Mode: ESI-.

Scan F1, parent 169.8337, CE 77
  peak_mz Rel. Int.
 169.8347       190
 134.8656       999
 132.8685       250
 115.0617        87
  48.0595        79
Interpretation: Reads as inorganic or metal-containing ion. This scan alone may not settle the call. It comes off at 39 s.

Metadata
Sample origin: Escherichia coli
Mass spectrometer: Thermo Orbitrap Exploris 240
Material: bacterial cell pellet
Dose: 4x MIC
Time: 4 h
Strain: clinical isolate
Dataset: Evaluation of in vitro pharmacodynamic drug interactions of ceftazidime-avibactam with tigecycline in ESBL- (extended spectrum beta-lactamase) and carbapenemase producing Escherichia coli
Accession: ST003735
